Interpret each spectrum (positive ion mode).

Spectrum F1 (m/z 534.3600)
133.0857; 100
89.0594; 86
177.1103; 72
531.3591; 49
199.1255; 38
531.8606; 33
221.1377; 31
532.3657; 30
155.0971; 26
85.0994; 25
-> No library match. No confident formula. Low-mass fragments fit 133.0857 C6H13O3+, 89.0594 C4H9O2+. Commonly read as 133.0857 (polyethylene glycol unit), 89.0594 (polyethylene glycol unit), though other structures fit. Retention 6.0 min.

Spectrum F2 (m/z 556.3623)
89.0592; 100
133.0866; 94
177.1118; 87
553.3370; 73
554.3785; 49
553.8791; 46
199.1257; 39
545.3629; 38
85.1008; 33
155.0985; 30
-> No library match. No confident formula. Low-mass fragments fit 89.0592 C4H9O2+, 85.1008 C6H13+. Commonly read as 89.0592 (polyethylene glycol unit), though other structures fit. Retention 6.0 min.

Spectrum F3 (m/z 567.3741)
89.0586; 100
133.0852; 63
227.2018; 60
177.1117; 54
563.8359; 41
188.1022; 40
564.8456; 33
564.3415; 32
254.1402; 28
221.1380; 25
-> Ion formula probably C28H55O11+. Retention 6.0 min.
